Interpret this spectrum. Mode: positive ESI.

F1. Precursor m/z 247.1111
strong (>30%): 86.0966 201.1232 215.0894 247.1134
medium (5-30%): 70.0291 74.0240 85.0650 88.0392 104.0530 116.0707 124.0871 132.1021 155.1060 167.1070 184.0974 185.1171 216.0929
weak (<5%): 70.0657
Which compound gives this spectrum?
Ion formula probably C10H19N2O3S+. A better scan would help confirm this. Eluted at 0.8 min.
Chance of each structure for C10H18N2O3S [M+H]+: Methionylproline, CSCCC(N)C(=O)N1CCCC1C(=O)O (0.43); not listed (0.57)
Peak formulas, by exact mass: m/z 70.0291 C3H4NO+; m/z 70.0657 C4H8N+; m/z 74.0240 C2H4NO2+; m/z 85.0650 C5H9O+; m/z 86.0966 C5H12N+; m/z 88.0392 C3H6NO2+; m/z 104.0530 C4H10NS+; m/z 116.0707 C5H10NO2+; m/z 132.1021 C6H14NO2+; m/z 155.1060 C9H15O2+; m/z 167.1070 C10H15O2+; m/z 184.0974 C9H14NO3+; m/z 185.1171 C10H17O3+; m/z 201.1232 C9H17N2O3+; m/z 247.1134 C10H19N2O3S+ precursor

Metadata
Organism: Homo sapiens
Mass spectrometer: Q Exactive
Study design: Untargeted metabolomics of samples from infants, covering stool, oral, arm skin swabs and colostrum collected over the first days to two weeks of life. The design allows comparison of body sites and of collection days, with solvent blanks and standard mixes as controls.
Extract: ethanol-water (9:1)
Method: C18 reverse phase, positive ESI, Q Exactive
Time: day 14
Material: feces
